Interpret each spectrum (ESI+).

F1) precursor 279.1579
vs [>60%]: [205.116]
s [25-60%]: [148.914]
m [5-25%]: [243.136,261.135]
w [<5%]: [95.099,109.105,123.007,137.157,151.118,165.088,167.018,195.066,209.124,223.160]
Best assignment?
The ion is C16H23O4+. This scan alone may not settle the call. Much of the strong signal is not assigned to this ion. It comes off at 9.3 min.

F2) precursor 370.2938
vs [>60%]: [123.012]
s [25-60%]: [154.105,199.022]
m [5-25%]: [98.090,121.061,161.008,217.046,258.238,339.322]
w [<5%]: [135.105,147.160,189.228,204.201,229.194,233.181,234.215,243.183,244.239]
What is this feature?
Ion formula probably C21H40NO4+. This scan alone may not settle the call. Much of the strong signal is not assigned to this ion. It comes off at 9.2 min.

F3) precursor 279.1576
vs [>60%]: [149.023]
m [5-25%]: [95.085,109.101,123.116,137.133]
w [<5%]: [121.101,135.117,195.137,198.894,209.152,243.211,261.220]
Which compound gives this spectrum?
Likely formula C16H22O4 ([M+H]+, ion C16H23O4+). Likely class: Benzene and substituted derivatives. (p = 0.96). It comes off at 9.5 min.
Chance of each structure for C16H22O4 [M+H]+: Dibutyl phthalate, CCCCOC(=O)c1ccccc1C(=O)OCCCC 0.30; Diisobutyl phthalate, CC(C)COC(=O)c1ccccc1C(=O)OCC(C)C 0.07; MEHP, CCCCC(CC)COC(=O)c1ccccc1C(=O)O 0.05; something else 0.58
Peaks: 95.085 = C7H11+; 109.101 = C8H13+; 123.116 = C9H15+; 137.133 = C10H17+; 149.023 = C8H5O3+; 195.137 = C12H19O2+

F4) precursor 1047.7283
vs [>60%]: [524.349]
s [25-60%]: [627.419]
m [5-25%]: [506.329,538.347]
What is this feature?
The ion is C52H109N2O14P2+. This scan alone may not settle the call. Much of the strong signal is not assigned to this ion. It comes off at 9.0 min.

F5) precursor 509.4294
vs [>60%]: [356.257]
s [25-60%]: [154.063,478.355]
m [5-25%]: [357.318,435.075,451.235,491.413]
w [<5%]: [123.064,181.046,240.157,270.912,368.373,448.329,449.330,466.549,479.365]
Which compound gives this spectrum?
Ion formula probably C30H57N2O4+. This scan alone may not settle the call. It comes off at 9.6 min.

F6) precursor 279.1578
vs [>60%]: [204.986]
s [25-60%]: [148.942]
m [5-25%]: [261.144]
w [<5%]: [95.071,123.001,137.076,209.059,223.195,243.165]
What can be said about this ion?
The ion is C16H23O4+. This scan alone may not settle the call. Much of the strong signal is not assigned to this ion. It comes off at 9.2 min.

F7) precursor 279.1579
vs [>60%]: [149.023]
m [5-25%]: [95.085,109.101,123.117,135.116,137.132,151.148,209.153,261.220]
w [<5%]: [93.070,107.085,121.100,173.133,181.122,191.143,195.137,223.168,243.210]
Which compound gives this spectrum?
Likely formula C16H22O4 ([M+H]+, ion C16H23O4+). (p = 0.90). It comes off at 9.3 min.
Chance of each structure for C16H22O4 [M+H]+: Dibutyl phthalate, CCCCOC(=O)c1ccccc1C(=O)OCCCC 0.30; Diisobutyl phthalate, CC(C)COC(=O)c1ccccc1C(=O)OCC(C)C 0.07; MEHP, CCCCC(CC)COC(=O)c1ccccc1C(=O)O 0.05; something else 0.58
Peaks: 95.085 = C7H11+; 109.101 = C8H13+; 123.117 = C9H15+; 135.116 = C10H15+; 137.132 = C10H17+; 149.023 = C8H5O3+; 151.148 = C11H19+; 209.153 = C13H21O2+

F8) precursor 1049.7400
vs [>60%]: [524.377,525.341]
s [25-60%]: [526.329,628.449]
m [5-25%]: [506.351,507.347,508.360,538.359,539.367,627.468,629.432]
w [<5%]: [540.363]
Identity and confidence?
Ion formula probably C52H109N2O14P2+. What was isolated is the M+2 isotope of that ion. It comes off at 9.0 min.

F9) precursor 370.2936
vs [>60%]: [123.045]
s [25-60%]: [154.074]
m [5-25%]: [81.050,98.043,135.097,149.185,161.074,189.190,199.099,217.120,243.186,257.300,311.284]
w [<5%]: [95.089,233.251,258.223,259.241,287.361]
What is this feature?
Ion formula probably C21H40NO4+. It comes off at 9.4 min.

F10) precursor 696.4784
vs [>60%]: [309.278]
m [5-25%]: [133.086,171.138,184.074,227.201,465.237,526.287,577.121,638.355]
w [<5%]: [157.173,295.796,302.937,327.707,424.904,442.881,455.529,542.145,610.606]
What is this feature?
Small ions: 171.138 C10H19O2+, 133.086 C6H13O3+. It comes off at 9.2 min.

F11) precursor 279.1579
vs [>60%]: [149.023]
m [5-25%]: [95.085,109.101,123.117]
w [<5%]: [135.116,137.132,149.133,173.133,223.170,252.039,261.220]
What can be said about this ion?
Tentatively Dibutyl phthalate, CCCCOC(=O)c1ccccc1C(=O)OCCCC or a related isomer (C16H22O4, [M+H]+). (p = 0.50). It comes off at 9.6 min.
Chance of each structure for C16H22O4 [M+H]+: Dibutyl phthalate, CCCCOC(=O)c1ccccc1C(=O)OCCCC 0.50; Diisobutyl phthalate, CC(C)COC(=O)c1ccccc1C(=O)OCC(C)C 0.07; MEHP, CCCCC(CC)COC(=O)c1ccccc1C(=O)O 0.05; something else 0.38
Peaks: 95.085 = C7H11+; 109.101 = C8H13+; 123.117 = C9H15+; 137.132 = C10H17+; 149.023 = C8H5O3+

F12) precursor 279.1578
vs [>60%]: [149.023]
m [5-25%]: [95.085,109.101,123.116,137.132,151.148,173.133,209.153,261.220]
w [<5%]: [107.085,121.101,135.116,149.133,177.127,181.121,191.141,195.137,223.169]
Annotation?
Likely formula C16H22O4 ([M+H]+, ion C16H23O4+). (p = 0.91). It comes off at 9.2 min.
Chance of each structure for C16H22O4 [M+H]+: Dibutyl phthalate, CCCCOC(=O)c1ccccc1C(=O)OCCCC 0.30; Diisobutyl phthalate, CC(C)COC(=O)c1ccccc1C(=O)OCC(C)C 0.07; MEHP, CCCCC(CC)COC(=O)c1ccccc1C(=O)O 0.05; something else 0.58
Peaks: 95.085 = C7H11+; 109.101 = C8H13+; 123.116 = C9H15+; 135.116 = C10H15+; 137.132 = C10H17+; 149.023 = C8H5O3+; 151.148 = C11H19+; 173.133 = C13H17+; 195.137 = C12H19O2+; 209.153 = C13H21O2+

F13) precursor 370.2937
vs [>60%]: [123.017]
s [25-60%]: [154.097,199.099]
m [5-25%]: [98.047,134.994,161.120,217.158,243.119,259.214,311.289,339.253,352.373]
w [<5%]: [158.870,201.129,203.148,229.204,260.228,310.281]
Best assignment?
Ion formula probably C21H40NO4+. This scan alone may not settle the call. Much of the strong signal is not assigned to this ion. It comes off at 9.5 min.

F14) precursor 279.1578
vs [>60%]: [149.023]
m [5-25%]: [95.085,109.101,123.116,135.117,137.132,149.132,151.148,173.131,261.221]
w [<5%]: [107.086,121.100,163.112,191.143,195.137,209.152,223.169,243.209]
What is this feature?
Likely formula C16H22O4 ([M+H]+, ion C16H23O4+). Likely class: Benzene and substituted derivatives. (p = 0.99). It comes off at 8.9 min.
Chance of each structure for C16H22O4 [M+H]+: Dibutyl phthalate, CCCCOC(=O)c1ccccc1C(=O)OCCCC 0.30; Diisobutyl phthalate, CC(C)COC(=O)c1ccccc1C(=O)OCC(C)C 0.10; MEHP, CCCCC(CC)COC(=O)c1ccccc1C(=O)O 0.04; something else 0.56
Peaks: 95.085 = C7H11+; 109.101 = C8H13+; 123.116 = C9H15+; 135.117 = C10H15+; 137.132 = C10H17+; 149.023 = C8H5O3+; 149.132 = C11H17+; 151.148 = C11H19+; 173.131 = C13H17+; 195.137 = C12H19O2+; 209.152 = C13H21O2+; 223.169 = C14H23O2+

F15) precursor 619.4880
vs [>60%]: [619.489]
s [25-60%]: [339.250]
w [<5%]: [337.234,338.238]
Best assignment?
Ion formula probably C36H68NaO6+. This scan alone may not settle the call. (p = 0.88). It comes off at 8.9 min.
Peaks: 337.234 = C18H34NaO4+; 339.250 = C18H36NaO4+; 619.489 = C36H68NaO6+ precursor

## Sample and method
Organism: Homo sapiens
Mass spectrometer: LTQ Velos ETD
Method: LC-MS/MS lipidomics, positive mode
Material: blood plasma
Clinical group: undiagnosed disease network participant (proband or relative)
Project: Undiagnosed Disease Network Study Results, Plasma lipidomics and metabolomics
